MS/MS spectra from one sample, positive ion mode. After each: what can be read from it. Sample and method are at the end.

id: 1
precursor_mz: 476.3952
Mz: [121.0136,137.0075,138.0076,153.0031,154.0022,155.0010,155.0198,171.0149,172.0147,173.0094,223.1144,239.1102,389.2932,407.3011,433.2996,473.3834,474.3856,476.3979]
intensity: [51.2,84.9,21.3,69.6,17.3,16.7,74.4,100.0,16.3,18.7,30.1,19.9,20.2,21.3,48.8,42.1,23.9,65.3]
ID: Tentative composition C26H54NO6+. This scan alone may not settle the call. RT = 8.0 min

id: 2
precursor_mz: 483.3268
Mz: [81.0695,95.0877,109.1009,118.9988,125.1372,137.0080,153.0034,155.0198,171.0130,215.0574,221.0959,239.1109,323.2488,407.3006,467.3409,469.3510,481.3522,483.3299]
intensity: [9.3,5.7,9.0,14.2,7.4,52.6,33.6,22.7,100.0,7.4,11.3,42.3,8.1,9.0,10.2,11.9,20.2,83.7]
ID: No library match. Formula: undetermined. Low-mass fragments fit 109.1009 C8H13+, 81.0695 C6H9+. RT = 8.1 min

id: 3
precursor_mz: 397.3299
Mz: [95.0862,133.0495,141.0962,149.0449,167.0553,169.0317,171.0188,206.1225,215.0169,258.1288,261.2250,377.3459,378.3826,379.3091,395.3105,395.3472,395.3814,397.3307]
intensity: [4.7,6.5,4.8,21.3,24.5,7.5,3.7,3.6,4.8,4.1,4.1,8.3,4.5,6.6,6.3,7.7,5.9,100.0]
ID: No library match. Formula: undetermined. Low-mass fragments fit 95.0862 C7H11+. RT = 8.1 min

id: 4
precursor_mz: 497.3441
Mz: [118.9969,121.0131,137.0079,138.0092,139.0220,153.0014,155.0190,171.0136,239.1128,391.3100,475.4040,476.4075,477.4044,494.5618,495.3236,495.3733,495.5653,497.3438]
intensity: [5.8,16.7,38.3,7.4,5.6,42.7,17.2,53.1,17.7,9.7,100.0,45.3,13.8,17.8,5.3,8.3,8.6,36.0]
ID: Tentative composition C26H50NaO7+. Another ion of the same compound would help confirm this. Some main peaks are unassigned, so the spectrum may be mixed. RT = 8.1 min

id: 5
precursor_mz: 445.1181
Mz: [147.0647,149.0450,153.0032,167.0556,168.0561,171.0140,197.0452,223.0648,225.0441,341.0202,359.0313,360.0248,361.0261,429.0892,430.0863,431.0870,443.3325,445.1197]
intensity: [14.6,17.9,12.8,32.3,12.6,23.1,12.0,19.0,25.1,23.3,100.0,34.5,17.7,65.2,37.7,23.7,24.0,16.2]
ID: Likely siloxane background ion. Estimated probability 0.95. RT = 8.2 min

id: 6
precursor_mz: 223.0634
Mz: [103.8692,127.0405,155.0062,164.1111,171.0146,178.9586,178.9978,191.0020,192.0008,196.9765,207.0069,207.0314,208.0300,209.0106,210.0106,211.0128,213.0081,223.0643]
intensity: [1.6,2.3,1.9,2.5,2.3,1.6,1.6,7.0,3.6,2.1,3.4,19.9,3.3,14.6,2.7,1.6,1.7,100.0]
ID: Tentative composition C9H19S3+. This scan alone may not settle the call. RT = 8.2 min

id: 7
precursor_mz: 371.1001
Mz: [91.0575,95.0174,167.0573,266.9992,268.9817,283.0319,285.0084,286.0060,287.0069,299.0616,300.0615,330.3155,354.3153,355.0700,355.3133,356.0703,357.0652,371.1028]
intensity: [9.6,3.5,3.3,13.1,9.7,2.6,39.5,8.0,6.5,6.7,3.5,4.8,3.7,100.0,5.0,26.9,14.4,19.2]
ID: Likely siloxane background ion. Estimated probability 0.95. RT = 8.2 min

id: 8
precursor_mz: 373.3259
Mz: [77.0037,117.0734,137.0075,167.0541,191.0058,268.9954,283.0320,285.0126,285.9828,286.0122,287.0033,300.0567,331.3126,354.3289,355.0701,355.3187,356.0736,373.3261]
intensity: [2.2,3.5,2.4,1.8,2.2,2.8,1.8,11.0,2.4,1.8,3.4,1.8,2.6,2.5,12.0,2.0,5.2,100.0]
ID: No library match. Formula: undetermined. RT = 8.3 min

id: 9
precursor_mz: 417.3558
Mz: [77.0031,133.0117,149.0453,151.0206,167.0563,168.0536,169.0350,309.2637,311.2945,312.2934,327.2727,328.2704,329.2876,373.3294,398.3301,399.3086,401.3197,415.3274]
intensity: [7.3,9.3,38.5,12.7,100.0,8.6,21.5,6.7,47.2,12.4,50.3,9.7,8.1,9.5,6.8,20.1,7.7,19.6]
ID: Tentative composition C24H49O5+. This scan alone may not settle the call. Some main peaks are unassigned, so the spectrum may be mixed. RT = 8.3 min

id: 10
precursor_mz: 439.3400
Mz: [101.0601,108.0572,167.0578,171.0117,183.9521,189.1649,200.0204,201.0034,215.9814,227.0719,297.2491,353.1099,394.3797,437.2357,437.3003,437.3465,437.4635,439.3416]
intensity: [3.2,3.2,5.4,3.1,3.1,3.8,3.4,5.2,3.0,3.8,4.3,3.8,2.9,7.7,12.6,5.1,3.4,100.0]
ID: Tentative composition C24H48NaO5+. Another ion of the same compound would help confirm this. RT = 8.3 min

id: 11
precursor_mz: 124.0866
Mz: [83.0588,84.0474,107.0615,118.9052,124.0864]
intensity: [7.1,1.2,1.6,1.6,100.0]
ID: Ion formula C6H10N3+; adduct and structure open. This scan alone may not settle the call. RT = 8.3 min

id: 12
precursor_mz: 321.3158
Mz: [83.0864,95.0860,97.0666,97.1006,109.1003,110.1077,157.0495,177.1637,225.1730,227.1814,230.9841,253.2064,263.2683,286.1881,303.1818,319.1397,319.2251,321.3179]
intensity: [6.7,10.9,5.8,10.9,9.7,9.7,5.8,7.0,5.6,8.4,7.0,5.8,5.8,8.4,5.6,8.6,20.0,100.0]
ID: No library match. Formula: undetermined. Low-mass fragments fit 109.1003 C8H13+, 97.1006 C7H13+, 95.0860 C7H11+. RT = 8.5 min

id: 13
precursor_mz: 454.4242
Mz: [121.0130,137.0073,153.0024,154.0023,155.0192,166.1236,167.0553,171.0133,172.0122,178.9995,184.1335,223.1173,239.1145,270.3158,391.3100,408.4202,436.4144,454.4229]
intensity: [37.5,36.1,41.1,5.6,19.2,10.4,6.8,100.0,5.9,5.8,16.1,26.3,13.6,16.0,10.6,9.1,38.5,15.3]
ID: Main product ions: 436.4144 C28H54NO2+, 408.4202 C27H54NO+, 270.3158 C18H40N+, 184.1335 C10H18NO2+. Ion formula C28H56NO3+; adduct and structure open. Some main peaks are unassigned, so the spectrum may be mixed. RT = 8.5 min

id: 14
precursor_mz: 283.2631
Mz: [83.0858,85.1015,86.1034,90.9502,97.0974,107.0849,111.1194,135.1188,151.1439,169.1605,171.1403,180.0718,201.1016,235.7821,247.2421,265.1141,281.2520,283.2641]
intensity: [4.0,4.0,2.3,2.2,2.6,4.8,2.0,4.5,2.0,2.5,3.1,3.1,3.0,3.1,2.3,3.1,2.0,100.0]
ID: Assigned ions: 247.2421 C18H31+, 107.0849 C8H11+, 85.1015 C6H13+, 83.0858 C6H11+. Ion formula C18H35O2+; adduct and structure open. RT = 8.5 min

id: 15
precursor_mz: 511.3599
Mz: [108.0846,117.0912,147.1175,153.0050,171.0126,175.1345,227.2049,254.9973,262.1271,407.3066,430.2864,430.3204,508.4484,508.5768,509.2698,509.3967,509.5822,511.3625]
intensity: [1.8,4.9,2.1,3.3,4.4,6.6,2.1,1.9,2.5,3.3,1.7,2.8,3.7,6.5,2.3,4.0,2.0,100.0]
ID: Tentative composition C27H52NaO7+. Another ion of the same compound would help confirm this. RT = 8.5 min

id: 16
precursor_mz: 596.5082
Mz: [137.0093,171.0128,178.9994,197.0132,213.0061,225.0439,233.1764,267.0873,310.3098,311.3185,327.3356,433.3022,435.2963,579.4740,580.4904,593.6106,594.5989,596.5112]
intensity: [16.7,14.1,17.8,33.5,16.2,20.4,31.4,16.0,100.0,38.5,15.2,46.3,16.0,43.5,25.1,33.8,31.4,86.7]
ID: Tentative composition C32H70NO8+. This scan alone may not settle the call. RT = 8.6 min

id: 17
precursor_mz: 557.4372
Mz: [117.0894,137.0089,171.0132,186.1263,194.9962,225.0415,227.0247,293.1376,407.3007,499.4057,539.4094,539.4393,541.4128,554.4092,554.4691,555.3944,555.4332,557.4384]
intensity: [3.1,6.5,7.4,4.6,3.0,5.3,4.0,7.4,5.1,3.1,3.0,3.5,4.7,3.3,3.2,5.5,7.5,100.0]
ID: Tentative composition C30H62NaO7+. Another ion of the same compound would help confirm this. RT = 8.6 min

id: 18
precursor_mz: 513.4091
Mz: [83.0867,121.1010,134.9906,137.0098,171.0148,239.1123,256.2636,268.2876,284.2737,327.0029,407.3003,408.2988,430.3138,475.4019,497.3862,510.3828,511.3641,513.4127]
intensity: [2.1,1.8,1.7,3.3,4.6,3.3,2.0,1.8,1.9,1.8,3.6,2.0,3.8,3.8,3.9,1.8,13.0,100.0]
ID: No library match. Formula: undetermined. Low-mass fragments fit 121.1010 C9H13+. RT = 8.6 min

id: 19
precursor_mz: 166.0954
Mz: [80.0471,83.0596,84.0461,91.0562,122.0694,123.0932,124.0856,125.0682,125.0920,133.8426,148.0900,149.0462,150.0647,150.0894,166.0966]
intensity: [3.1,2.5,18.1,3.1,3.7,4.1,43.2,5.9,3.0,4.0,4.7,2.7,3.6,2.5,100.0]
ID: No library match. Formula: undetermined. Neutral losses: C2H2O to 124.0856. Low-mass fragments fit 83.0596 C4H7N2+. RT = 8.6 min

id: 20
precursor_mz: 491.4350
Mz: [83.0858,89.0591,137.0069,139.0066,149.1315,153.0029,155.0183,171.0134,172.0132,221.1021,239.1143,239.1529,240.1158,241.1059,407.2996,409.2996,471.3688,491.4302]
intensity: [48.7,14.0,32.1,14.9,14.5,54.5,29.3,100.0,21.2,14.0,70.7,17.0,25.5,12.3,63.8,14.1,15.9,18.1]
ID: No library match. Formula: undetermined. Low-mass fragments fit 149.1315 C11H17+, 89.0591 C4H9O2+, 83.0858 C6H11+. RT = 8.6 min

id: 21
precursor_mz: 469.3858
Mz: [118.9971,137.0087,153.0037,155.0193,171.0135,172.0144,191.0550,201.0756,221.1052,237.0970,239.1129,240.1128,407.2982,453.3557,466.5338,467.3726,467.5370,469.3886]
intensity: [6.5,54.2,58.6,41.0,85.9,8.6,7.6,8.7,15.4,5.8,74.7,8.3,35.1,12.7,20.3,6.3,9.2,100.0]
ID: Tentative composition C26H54NaO5+. Another ion of the same compound would help confirm this. Some main peaks are unassigned, so the spectrum may be mixed. RT = 8.6 min

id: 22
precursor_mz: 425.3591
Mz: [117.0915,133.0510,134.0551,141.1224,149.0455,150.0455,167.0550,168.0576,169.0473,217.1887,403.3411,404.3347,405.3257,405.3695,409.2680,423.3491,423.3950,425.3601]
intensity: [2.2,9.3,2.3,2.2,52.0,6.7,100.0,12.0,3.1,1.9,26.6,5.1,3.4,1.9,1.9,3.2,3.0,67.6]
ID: Likely siloxane background ion. Estimated probability 0.95. RT = 8.7 min

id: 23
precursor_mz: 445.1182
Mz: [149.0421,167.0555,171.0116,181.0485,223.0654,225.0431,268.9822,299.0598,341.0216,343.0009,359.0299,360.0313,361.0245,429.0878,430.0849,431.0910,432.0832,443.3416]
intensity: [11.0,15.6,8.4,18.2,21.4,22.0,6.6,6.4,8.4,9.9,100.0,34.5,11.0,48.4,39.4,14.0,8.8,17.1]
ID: Likely siloxane background ion. Estimated probability 0.95. RT = 8.7 min

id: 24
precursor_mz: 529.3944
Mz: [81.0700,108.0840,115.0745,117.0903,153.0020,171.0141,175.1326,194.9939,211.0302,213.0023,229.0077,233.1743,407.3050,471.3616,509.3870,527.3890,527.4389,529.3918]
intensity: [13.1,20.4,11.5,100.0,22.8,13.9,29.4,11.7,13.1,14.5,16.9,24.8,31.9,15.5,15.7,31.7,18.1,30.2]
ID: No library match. Formula: undetermined. Neutral losses: HF to 509.3870. Low-mass fragments fit 81.0700 C6H9+. RT = 8.7 min

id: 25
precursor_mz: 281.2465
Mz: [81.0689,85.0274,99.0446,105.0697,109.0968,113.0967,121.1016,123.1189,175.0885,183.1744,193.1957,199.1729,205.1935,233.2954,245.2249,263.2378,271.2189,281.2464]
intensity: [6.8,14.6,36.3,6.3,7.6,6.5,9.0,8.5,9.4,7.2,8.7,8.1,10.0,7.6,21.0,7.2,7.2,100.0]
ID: Ion formula C18H33O2+; adduct and structure open. RT = 8.7 min

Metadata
MS platform: maXis
Study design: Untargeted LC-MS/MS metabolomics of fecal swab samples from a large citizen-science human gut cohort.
Run type: blank
Project: AmericanGut3K dataset
Tags: Fecal
MassIVE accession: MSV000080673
